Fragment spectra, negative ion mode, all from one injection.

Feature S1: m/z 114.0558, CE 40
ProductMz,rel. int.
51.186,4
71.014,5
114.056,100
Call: Likely formula C5H9NO2 ([M-H]-, ion C5H8NO2-). A better scan would help confirm this. Estimated probability 0.75. tR 7.4 min.
Peak assignments: 71.014 = C3H3O2- (loss of C2H5N); 114.056 = C5H8NO2- precursor

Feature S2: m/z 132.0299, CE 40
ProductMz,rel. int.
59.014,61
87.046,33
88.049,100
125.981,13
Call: Composition C4H6NO4-; not identified further. A better scan would help confirm this. The spectrum may be mixed. tR 7.7 min.

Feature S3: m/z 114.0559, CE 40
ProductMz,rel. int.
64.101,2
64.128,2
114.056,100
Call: Composition C5H8NO2-; not identified further. A better scan would help confirm this. tR 3.7 min.

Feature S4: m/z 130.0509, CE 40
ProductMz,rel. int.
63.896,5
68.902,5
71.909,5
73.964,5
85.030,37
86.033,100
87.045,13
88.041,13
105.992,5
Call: Composition C5H8NO3-; not identified further. A better scan would help confirm this. The spectrum may be mixed. tR 8.3 min.

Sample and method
Sample origin: Mus musculus
Mass spectrometer: Thermo Q Exactive Orbitrap
Genotype: myeloid Arg1 knockout (LysM-Cre; Arg1fl/fl)
Material: tumor interstitial fluid (pancreatic ductal adenocarcinoma)
Run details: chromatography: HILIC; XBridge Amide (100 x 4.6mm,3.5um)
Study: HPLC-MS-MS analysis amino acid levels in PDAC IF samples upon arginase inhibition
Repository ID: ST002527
